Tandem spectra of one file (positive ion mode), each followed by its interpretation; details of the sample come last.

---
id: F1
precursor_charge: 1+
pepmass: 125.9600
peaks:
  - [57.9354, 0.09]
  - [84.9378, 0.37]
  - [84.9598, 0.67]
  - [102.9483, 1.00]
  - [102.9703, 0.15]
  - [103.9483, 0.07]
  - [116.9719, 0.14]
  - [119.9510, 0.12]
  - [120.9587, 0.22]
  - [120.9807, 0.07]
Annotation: Likely inorganic or metal-containing ion. RT 7.7 min.

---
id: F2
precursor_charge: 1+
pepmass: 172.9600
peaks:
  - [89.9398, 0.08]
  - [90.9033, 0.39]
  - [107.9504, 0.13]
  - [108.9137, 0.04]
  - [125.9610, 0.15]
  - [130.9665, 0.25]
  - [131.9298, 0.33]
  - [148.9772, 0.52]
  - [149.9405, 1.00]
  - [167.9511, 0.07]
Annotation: Likely inorganic or metal-containing ion. RT 7.9 min.

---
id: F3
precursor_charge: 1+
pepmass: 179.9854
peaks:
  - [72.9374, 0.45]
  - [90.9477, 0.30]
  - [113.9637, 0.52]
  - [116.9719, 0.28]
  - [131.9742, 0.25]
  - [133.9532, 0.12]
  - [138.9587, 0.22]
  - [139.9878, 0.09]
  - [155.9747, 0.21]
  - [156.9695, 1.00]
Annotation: Reads as iron adduct ion (FeC5H6N3O+). RT 7.7 min.

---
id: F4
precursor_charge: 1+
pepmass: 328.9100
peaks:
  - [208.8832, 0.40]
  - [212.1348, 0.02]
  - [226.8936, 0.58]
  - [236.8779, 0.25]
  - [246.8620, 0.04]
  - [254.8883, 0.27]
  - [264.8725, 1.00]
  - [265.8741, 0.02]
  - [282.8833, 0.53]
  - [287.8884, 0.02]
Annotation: Likely inorganic or metal-containing ion. RT 7.9 min.

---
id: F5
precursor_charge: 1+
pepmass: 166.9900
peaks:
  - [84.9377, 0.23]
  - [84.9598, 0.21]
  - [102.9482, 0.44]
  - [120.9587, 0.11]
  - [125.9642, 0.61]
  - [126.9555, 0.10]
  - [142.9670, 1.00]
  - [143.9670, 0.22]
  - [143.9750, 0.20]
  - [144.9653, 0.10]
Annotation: Likely inorganic or metal-containing ion. RT 7.7 min.

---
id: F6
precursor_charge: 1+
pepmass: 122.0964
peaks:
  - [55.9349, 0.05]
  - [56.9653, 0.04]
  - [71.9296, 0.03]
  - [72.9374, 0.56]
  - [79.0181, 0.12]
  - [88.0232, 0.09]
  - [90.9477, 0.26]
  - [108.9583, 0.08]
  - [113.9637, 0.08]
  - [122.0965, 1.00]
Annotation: Best ion formula, uncertain: C8H12N+. RT 7.8 min.

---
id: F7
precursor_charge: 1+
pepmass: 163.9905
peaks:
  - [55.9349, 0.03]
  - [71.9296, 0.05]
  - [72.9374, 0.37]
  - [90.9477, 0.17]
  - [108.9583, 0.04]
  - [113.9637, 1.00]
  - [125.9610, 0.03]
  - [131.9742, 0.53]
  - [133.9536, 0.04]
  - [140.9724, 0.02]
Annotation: Likely inorganic or metal-containing ion. RT 7.6 min.

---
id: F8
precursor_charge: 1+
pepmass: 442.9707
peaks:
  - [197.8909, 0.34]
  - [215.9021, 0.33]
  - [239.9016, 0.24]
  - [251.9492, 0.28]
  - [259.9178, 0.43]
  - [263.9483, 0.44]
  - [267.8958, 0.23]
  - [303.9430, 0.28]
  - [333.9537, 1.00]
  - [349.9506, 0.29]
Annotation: Likely inorganic or metal-containing ion. RT 7.7 min.

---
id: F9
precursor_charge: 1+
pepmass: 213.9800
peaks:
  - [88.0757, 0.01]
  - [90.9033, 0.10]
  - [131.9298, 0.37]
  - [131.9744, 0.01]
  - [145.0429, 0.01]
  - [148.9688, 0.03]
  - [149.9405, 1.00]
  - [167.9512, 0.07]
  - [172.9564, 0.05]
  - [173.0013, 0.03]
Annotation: Likely inorganic or metal-containing ion. RT 7.7 min.

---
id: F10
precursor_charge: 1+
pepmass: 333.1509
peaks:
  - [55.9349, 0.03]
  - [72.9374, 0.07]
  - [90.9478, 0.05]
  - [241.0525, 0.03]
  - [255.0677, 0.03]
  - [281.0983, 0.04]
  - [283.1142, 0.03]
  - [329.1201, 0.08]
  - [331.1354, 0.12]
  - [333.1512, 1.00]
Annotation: Reads as iron adduct ion (FeC18H29O2+). RT 7.5 min.

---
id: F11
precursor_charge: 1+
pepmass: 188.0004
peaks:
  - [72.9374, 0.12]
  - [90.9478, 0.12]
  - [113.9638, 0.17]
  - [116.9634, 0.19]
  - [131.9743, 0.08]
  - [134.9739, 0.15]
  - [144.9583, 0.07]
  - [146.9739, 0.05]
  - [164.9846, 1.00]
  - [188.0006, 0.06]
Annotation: Likely inorganic or metal-containing ion. RT 7.8 min.

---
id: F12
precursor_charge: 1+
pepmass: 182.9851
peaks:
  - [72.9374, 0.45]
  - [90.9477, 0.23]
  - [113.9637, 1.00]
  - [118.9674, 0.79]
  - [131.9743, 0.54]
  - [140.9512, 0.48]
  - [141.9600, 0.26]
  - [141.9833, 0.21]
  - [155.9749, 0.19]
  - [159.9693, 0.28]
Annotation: Likely inorganic or metal-containing ion. RT 7.8 min.

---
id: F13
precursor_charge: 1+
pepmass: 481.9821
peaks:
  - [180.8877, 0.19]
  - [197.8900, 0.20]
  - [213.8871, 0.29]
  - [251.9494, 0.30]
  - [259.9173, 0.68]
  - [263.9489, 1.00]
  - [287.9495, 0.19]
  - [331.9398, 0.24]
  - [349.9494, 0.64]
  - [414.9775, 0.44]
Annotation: Likely inorganic or metal-containing ion. RT 7.8 min.

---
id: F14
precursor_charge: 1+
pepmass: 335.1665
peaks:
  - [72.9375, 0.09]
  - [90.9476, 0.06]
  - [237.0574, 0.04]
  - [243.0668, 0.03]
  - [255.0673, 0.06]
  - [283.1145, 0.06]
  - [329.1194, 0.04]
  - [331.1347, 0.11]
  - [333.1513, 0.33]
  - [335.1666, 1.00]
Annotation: Reads as iron adduct ion (FeC18H31O2+). RT 7.9 min.

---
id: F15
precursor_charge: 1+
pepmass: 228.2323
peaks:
  - [55.0548, 0.04, "C4H7+ (C10H23NO lost)"]
  - [57.0704, 0.04, "C4H9+ (C10H21NO lost)"]
  - [69.0702, 0.12, "C5H9+ (C9H21NO lost)"]
  - [70.0654, 0.12, "C4H8N+ (C10H22O lost)"]
  - [83.0857, 0.14, "C6H11+ (C8H19NO lost)"]
  - [84.0809, 0.12, "C5H10N+ (C9H20O lost)"]
  - [97.1021, 0.03, "C7H13+ (C7H17NO lost)"]
  - [228.2322, 1.00, "precursor"]
Annotation: C14H30NO+; most likely C14H29NO as [M+H]+. No structure assigned. RT 7.8 min.

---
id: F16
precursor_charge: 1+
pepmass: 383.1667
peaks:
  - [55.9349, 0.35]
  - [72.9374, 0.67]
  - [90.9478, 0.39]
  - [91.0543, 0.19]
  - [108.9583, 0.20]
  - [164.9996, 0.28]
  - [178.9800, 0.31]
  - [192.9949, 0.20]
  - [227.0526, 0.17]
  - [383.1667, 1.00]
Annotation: Reads as iron adduct ion (FeC14H35N2O4S+). RT 7.8 min.

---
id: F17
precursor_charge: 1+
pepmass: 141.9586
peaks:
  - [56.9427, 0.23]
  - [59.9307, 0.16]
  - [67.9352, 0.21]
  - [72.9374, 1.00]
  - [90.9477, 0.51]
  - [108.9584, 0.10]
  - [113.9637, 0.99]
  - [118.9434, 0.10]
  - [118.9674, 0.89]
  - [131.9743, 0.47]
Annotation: Likely inorganic or metal-containing ion. RT 7.7 min.

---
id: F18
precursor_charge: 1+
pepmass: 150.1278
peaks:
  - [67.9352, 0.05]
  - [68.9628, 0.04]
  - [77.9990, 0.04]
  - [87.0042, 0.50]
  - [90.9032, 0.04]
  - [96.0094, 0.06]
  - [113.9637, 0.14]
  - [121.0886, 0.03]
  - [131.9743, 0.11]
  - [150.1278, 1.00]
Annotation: Composition C10H16N+; not identified further. RT 7.5 min.

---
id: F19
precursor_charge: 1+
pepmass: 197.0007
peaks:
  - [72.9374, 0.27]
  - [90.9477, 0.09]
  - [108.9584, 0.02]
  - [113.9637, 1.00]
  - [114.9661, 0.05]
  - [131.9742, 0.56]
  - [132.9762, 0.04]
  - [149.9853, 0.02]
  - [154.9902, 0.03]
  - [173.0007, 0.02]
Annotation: Likely inorganic or metal-containing ion. RT 7.6 min.

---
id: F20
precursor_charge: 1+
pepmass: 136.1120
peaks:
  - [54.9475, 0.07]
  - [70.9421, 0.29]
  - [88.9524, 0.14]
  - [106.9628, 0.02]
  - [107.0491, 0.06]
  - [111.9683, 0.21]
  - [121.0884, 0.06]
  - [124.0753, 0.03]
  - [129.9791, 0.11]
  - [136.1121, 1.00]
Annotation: Best ion formula, uncertain: C9H14N+. RT 7.5 min.

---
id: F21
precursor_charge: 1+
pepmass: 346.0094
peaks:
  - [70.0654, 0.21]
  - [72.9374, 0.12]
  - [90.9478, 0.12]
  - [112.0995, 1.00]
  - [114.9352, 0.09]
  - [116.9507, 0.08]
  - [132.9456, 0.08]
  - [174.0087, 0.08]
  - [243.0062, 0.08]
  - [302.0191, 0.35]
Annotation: Reads as iron adduct ion (FeC10H14N2O8+). RT 7.7 min.

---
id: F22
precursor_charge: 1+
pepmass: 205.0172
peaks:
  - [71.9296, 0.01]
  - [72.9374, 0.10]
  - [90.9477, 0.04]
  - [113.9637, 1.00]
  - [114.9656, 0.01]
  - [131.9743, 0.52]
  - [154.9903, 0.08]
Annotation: Likely inorganic or metal-containing ion. RT 7.9 min.

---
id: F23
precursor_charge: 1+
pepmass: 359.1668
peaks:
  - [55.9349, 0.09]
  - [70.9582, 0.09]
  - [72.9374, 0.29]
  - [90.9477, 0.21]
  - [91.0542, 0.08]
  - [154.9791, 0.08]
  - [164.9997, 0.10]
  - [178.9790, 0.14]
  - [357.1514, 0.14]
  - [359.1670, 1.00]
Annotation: Reads as iron adduct ion (FeC17H35O2S+). RT 7.9 min.

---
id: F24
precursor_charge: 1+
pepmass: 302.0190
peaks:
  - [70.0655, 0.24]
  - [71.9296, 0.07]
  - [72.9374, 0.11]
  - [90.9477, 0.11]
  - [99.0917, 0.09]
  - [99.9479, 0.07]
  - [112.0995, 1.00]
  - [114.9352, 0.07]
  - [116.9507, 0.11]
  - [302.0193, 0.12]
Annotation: Likely inorganic or metal-containing ion. This scan alone may not settle the call. RT 7.5 min.

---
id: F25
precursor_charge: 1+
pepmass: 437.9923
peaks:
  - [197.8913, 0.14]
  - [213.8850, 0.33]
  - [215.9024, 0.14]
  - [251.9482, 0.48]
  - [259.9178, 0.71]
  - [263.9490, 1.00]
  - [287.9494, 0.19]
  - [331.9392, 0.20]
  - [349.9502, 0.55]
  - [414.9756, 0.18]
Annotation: Likely inorganic or metal-containing ion. RT 7.9 min.

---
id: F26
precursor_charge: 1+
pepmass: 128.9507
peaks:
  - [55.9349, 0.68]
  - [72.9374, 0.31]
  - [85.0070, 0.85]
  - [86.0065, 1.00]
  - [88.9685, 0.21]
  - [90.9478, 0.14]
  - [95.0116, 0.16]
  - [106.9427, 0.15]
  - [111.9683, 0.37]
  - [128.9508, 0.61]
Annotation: Likely inorganic or metal-containing ion. RT 7.6 min.

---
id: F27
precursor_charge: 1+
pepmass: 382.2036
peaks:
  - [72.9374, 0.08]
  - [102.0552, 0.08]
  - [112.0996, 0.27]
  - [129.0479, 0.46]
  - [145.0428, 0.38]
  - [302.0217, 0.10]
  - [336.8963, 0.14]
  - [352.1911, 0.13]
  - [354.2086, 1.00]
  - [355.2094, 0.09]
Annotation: Mass differences fit CO to 354.2086. RT 7.8 min.

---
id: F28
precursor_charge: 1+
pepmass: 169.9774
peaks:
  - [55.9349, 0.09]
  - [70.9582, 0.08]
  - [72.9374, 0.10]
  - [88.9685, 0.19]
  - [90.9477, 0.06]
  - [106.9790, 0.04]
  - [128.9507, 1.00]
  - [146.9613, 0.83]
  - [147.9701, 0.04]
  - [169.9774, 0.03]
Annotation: Likely inorganic or metal-containing ion. RT 7.9 min.

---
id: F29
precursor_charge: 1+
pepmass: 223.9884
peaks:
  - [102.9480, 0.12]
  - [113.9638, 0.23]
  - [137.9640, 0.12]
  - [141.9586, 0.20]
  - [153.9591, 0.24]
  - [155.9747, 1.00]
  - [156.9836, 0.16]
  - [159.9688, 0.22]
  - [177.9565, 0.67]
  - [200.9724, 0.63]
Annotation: Likely inorganic or metal-containing ion. RT 7.9 min.

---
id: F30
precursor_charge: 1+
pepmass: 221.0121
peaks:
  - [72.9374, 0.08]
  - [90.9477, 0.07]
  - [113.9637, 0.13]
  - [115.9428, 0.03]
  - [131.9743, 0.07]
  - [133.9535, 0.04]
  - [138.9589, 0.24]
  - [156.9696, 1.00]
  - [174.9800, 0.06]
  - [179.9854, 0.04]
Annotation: Likely inorganic or metal-containing ion. RT 7.8 min.

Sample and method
Organism: Rattus norvegicus
Instrument: Q Exactive
Preparation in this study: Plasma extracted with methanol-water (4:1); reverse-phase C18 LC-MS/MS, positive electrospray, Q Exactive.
Strain: Sprague-Dawley
Material: blood plasma
Method: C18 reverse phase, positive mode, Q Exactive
Time: day 60
Extract: methanol-water (4:1)
Treatment: control diet
Light cycle: normal light-dark
Latitude and longitude as deposited: 40.10 N, 102.50 W
Study: ONR Primary - Rat - plasma
Accession: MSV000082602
